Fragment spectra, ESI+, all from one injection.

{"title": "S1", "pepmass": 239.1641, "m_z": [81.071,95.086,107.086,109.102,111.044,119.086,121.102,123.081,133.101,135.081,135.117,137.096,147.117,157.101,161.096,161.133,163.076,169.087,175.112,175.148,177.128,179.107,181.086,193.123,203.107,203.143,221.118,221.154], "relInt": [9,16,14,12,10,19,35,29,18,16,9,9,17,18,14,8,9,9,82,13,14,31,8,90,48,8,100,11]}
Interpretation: Ion formula C14H23O3+; adduct and structure open. RT 12.7 min.
Fragment ions: 81.071 = C6H9+ | 95.086 = C7H11+ | 107.086 = C8H11+ | 109.102 = C8H13+ | 111.044 = C6H7O2+ | 119.086 = C9H11+ | 121.102 = C9H13+ | 123.081 = C8H11O+ | 133.101 = C10H13+ | 135.081 = C9H11O+ | 135.117 = C10H15+ | 137.096 = C9H13O+ | 147.117 = C11H15+ loss of C3H8O3 | 157.101 = C12H13+ loss of C2H10O3 | 161.096 = C11H13O+ loss of C3H10O2 | 161.133 = C12H17+ loss of C2H6O3 | 169.087 = C9H13O3+ loss of C5H10 | 175.112 = C12H15O+ loss of C2H8O2 | 175.148 = C13H19+ loss of CH2O2 + H2O | 177.128 = C12H17O+ loss of C2H6O2 | 179.107 = C11H15O2+ loss of C3H8O | 181.086 = C10H13O3+ loss of C4H10 | 193.123 = C12H17O2+ loss of C2H6O | 203.143 = C14H19O+ loss of 2 H2O | 221.154 = C14H21O2+ loss of H2O

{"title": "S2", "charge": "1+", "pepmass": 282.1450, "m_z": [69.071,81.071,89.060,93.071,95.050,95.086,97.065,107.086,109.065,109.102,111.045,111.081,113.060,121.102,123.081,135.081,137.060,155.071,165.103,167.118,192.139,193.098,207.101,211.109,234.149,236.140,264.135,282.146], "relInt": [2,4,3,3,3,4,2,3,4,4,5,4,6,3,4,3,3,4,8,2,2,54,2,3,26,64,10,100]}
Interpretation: Likely formula C13H19N3O4 ([M+H]+, ion C13H20N3O4+). Likely class: Carboxylic acids and derivatives. RT 12.6 min.
Fragment ions: 81.071 = C6H9+ | 93.071 = C7H9+ | 95.050 = C6H7O+ | 95.086 = C7H11+ | 107.086 = C8H11+ | 109.065 = C7H9O+ | 109.102 = C8H13+ | 111.045 = C6H7O2+ | 111.081 = C7H11O+ | 113.060 = C6H9O2+ | 121.102 = C9H13+ | 123.081 = C8H11O+ | 135.081 = C9H11O+ | 137.060 = C8H9O2+ | 155.071 = C8H11O3+ | 165.103 = C9H13N2O+ | 193.098 = C10H13N2O2+ loss of C3H7NO2 | 211.109 = C10H15N2O3+ loss of C3H5NO | 236.140 = C12H18N3O2+ loss of CH2O2 | 264.135 = C13H18N3O3+ loss of H2O | 282.146 = C13H20N3O4+ (precursor)

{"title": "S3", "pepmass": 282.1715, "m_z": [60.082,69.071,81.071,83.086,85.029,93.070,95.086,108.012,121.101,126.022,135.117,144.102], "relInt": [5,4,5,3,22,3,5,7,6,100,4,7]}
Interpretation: By mass alone: 121.101 C9H13+, 95.086 C7H11+, 85.029 C4H5O2+, 60.082 C3H10N+. Commonly read as 85.029 (the acylcarnitine marker), though other structures fit. RT 12.9 min.

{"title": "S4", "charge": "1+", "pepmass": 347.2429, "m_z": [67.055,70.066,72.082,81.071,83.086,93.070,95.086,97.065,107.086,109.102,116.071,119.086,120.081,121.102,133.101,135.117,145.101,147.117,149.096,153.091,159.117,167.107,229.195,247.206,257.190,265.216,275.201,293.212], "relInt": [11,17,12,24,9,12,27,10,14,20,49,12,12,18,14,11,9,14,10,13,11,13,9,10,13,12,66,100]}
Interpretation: Precursor loses 3 H2O to 293.212. By mass alone: 147.117 C11H15+, 145.101 C11H13+, 135.117 C10H15+, 133.101 C10H13+, 121.102 C9H13+, 120.081 C8H10N+, 119.086 C9H11+, 116.071 C5H10NO2+, 109.102 C8H13+, 107.086 C8H11+, 97.065 C6H9O+, 95.086 C7H11+, 93.070 C7H9+, 83.086 C6H11+, 81.071 C6H9+, 72.082 C4H10N+, 70.066 C4H8N+, 67.055 C5H7+. Commonly read as 70.066 (proline immonium), though other structures fit. RT 12.8 min.

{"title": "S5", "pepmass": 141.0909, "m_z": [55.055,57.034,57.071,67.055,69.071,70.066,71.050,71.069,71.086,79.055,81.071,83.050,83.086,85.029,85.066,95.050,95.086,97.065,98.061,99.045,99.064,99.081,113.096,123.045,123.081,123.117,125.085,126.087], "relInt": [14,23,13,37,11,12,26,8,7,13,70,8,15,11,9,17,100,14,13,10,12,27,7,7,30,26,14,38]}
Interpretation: Precursor loses H2O to 123.081, C2H2O to 99.081, CH2O2 to 95.086, C2H4O2 to 81.071. By mass alone: 99.081 C6H11O+, 99.045 C5H7O2+, 98.061 C5H8NO+, 97.065 C6H9O+, 95.086 C7H11+, 95.050 C6H7O+, 85.066 C5H9O+, 85.029 C4H5O2+, 83.086 C6H11+, 83.050 C5H7O+, 81.071 C6H9+, 79.055 C6H7+, 71.086 C5H11+, 71.050 C4H7O+, 70.066 C4H8N+, 69.071 C5H9+, 67.055 C5H7+, 57.071 C4H9+, 57.034 C3H5O+, 55.055 C4H7+. RT 13.0 min.

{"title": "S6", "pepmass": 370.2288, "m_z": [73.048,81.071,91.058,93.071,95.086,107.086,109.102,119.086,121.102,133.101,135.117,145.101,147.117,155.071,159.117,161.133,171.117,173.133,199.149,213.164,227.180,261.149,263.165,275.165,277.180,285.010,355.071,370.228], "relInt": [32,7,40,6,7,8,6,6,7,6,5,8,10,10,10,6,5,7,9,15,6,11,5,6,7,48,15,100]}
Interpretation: By mass alone: 173.133 C13H17+, 171.117 C13H15+, 161.133 C12H17+, 159.117 C12H15+, 147.117 C11H15+, 145.101 C11H13+, 135.117 C10H15+, 133.101 C10H13+, 121.102 C9H13+, 119.086 C9H11+, 109.102 C8H13+, 107.086 C8H11+, 95.086 C7H11+, 93.071 C7H9+, 81.071 C6H9+. RT 12.5 min.

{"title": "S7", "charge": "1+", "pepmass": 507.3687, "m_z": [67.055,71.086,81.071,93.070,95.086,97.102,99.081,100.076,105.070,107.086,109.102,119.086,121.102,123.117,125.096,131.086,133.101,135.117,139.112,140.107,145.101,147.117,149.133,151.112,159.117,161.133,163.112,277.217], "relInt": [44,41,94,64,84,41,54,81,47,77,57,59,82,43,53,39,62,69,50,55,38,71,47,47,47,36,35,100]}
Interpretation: Likely formula C30H50O6 ([M+H]+, ion C30H51O6+). RT 12.9 min.
Fragment ions: 67.055 = C5H7+ | 71.086 = C5H11+ | 81.071 = C6H9+ | 93.070 = C7H9+ | 95.086 = C7H11+ | 97.102 = C7H13+ | 99.081 = C6H11O+ | 105.070 = C8H9+ | 107.086 = C8H11+ | 109.102 = C8H13+ | 119.086 = C9H11+ | 121.102 = C9H13+ | 123.117 = C9H15+ | 125.096 = C8H13O+ | 131.086 = C10H11+ | 133.101 = C10H13+ | 135.117 = C10H15+ | 139.112 = C9H15O+ | 145.101 = C11H13+ | 147.117 = C11H15+ | 149.133 = C11H17+ | 151.112 = C10H15O+ | 159.117 = C12H15+ | 161.133 = C12H17+ | 163.112 = C11H15O+ | 277.217 = C18H29O2+

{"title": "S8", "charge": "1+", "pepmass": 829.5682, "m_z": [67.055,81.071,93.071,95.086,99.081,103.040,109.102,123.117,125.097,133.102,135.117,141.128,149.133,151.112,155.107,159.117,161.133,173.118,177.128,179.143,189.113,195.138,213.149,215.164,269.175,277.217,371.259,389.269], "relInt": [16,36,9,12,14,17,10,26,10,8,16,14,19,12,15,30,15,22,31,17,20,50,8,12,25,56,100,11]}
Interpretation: By mass alone: 161.133 C12H17+, 159.117 C12H15+, 149.133 C11H17+, 135.117 C10H15+, 133.102 C10H13+, 123.117 C9H15+, 109.102 C8H13+, 103.040 C4H7O3+, 99.081 C6H11O+, 95.086 C7H11+, 93.071 C7H9+, 81.071 C6H9+, 67.055 C5H7+. RT 12.5 min.

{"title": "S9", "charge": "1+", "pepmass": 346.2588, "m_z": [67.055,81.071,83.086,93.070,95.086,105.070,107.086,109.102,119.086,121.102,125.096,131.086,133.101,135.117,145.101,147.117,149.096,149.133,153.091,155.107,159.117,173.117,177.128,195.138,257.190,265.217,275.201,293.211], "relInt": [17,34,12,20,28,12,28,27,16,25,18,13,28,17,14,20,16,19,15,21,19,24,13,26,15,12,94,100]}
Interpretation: Tentatively the lipid FA 18:2;O3 (C18H32O5, [M+NH4]+). RT 12.5 min.
Fragment ions: 67.055 = C5H7+ | 81.071 = C6H9+ | 83.086 = C6H11+ | 93.070 = C7H9+ | 95.086 = C7H11+ | 105.070 = C8H9+ | 107.086 = C8H11+ | 109.102 = C8H13+ | 119.086 = C9H11+ | 121.102 = C9H13+ | 125.096 = C8H13O+ | 131.086 = C10H11+ | 133.101 = C10H13+ | 135.117 = C10H15+ | 145.101 = C11H13+ | 147.117 = C11H15+ | 149.096 = C10H13O+ | 149.133 = C11H17+ | 153.091 = C9H13O2+ | 155.107 = C9H15O2+ | 159.117 = C12H15+ | 173.117 = C9H17O3+ | 177.128 = C12H17O+ | 257.190 = C18H25O+ loss of H11NO4 | 265.217 = C17H29O2+ loss of CH7NO3 | 275.201 = C18H27O2+ loss of H9NO3 | 293.211 = C18H29O3+ loss of 2 H2O + NH3

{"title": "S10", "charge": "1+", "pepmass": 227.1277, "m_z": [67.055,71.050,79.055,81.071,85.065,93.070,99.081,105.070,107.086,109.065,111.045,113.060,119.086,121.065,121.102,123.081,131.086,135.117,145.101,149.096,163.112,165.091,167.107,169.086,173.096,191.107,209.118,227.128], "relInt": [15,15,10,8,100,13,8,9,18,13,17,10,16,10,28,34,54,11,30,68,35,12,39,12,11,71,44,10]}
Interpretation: [M+H]+ of C12H18O4; probably 12-hydroxyjasmonic acid, O=C(O)CC1CCC(=O)C1CC=CCCO or a near isomer. Likely class: Fatty Acyls. RT 12.9 min.
Chance of each structure for C12H18O4 [M+H]+: 12-hydroxyjasmonic acid, O=C(O)CC1CCC(=O)C1CC=CCCO, p=43% | 5-[2-(5-acetyloxolan-2-yl)ethyl]oxolan-2-one, CC(=O)C1CCC(CCC2CCC(=O)O2)O1, p=3% | something else, p=54%
Fragment ions: 67.055 = C5H7+ | 71.050 = C4H7O+ | 79.055 = C6H7+ | 81.071 = C6H9+ | 85.065 = C5H9O+ | 93.070 = C7H9+ | 99.081 = C6H11O+ | 105.070 = C8H9+ | 107.086 = C8H11+ | 109.065 = C7H9O+ | 111.045 = C6H7O2+ | 113.060 = C6H9O2+ | 119.086 = C9H11+ | 121.065 = C8H9O+ | 121.102 = C9H13+ | 123.081 = C8H11O+ | 131.086 = C10H11+ loss of C2H8O4 | 135.117 = C10H15+ loss of C2H4O4 | 145.101 = C11H13+ loss of CH6O4 | 149.096 = C10H13O+ loss of C2H6O3 | 163.112 = C11H15O+ loss of CH2O2 + H2O | 165.091 = C10H13O2+ loss of C2H6O2 | 167.107 = C10H15O2+ loss of C2H4O2 | 169.086 = C9H13O3+ loss of C3H6O | 173.096 = C12H13O+ loss of 3 H2O | 191.107 = C12H15O2+ loss of 2 H2O | 209.118 = C12H17O3+ loss of H2O | 227.128 = C12H19O4+ (precursor)

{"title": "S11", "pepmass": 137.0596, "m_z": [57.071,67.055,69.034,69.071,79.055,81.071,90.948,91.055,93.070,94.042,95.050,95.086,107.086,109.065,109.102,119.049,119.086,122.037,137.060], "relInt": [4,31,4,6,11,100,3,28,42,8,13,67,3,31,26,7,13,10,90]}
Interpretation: Likely formula C8H8O2 ([M+H]+, ion C8H9O2+). RT 12.9 min.
Fragment ions: 67.055 = C5H7+ loss of C3H2O2 | 79.055 = C6H7+ loss of C2H2O2 | 81.071 = C6H9+ loss of C2O2 | 91.055 = C7H7+ loss of CH2O2 | 93.070 = C7H9+ loss of CO2 | 95.050 = C6H7O+ loss of C2H2O | 109.065 = C7H9O+ loss of CO | 119.049 = C8H7O+ loss of H2O | 137.060 = C8H9O2+ (precursor)

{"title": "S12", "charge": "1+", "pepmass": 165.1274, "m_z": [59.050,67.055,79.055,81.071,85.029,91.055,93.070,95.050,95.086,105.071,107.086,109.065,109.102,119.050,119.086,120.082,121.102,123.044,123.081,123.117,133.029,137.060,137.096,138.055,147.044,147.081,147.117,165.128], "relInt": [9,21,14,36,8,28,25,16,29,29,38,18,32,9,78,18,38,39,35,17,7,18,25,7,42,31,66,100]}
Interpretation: Precursor loses H2O to 147.117, C2H4 to 137.096, C3H6 to 123.081, C2H6O to 119.086. By mass alone: 147.117 C11H15+, 123.117 C9H15+, 121.102 C9H13+, 120.082 C8H10N+, 119.086 C9H11+, 109.102 C8H13+, 109.065 C7H9O+, 107.086 C8H11+, 105.071 C8H9+, 95.086 C7H11+, 93.070 C7H9+, 91.055 C7H7+, 81.071 C6H9+, 79.055 C6H7+, 67.055 C5H7+, 59.050 C3H7O+. Commonly read as 120.082 (phenylalanine immonium), 91.055 (benzyl or tropylium), though other structures fit. RT 12.7 min.

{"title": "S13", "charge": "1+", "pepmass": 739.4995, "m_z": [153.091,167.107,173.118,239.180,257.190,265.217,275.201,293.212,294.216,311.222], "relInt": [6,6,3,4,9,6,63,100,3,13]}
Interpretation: Formula candidates: C41H71O11+ (97% of fragment height). The first would be C41H70O11 as [M+H]+. If C41H71O11+: fragment formulas: 311.222 C18H31O4+, 293.212 C18H29O3+, 275.201 C18H27O2+, 265.217 C17H29O2+, 257.190 C18H25O+, 239.180 C18H23+, 167.107 C10H15O2+, 153.091 C9H13O2+. RT 12.6 min.

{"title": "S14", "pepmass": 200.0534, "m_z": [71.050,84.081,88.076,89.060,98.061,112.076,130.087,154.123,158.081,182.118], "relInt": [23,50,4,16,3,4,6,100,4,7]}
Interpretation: By mass alone: 89.060 C4H9O2+, 71.050 C4H7O+. Commonly read as 89.060 (polyethylene glycol unit), though other structures fit. RT 12.5 min.

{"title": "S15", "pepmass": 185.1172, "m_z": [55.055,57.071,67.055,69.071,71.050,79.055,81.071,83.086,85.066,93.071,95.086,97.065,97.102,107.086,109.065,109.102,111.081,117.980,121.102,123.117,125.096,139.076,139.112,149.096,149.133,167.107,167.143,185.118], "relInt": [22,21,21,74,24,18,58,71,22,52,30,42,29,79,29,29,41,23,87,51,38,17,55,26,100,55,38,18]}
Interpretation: Likely formula C10H16O3 ([M+H]+, ion C10H17O3+). RT 12.9 min.
Fragment ions: 55.055 = C4H7+ | 57.071 = C4H9+ | 67.055 = C5H7+ | 69.071 = C5H9+ | 71.050 = C4H7O+ | 79.055 = C6H7+ | 81.071 = C6H9+ | 83.086 = C6H11+ | 85.066 = C5H9O+ | 93.071 = C7H9+ loss of C3H8O3 | 95.086 = C7H11+ loss of C3H6O3 | 97.065 = C6H9O+ loss of C4H8O2 | 97.102 = C7H13+ loss of C3H4O3 | 107.086 = C8H11+ loss of C2H6O3 | 109.065 = C7H9O+ loss of C3H8O2 | 109.102 = C8H13+ loss of C2H4O3 | 111.081 = C7H11O+ loss of C3H6O2 | 121.102 = C9H13+ loss of CH2O2 + H2O | 123.117 = C9H15+ loss of CH2O3 | 125.096 = C8H13O+ loss of C2H4O2 | 139.076 = C8H11O2+ loss of C2H6O | 139.112 = C9H15O+ loss of CH2O2 | 149.096 = C10H13O+ loss of 2 H2O | 167.107 = C10H15O2+ loss of H2O | 185.118 = C10H17O3+ (precursor)

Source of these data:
Species: Mus musculus
Acquired on: Q-Exactive
Study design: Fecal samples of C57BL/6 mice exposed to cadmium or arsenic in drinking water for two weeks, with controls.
Material: feces
Medium: drinking water
Time: 2 weeks exposure
Method: nanoLC Q-Exactive positive DDA
Strain: C57BL/6
Dataset: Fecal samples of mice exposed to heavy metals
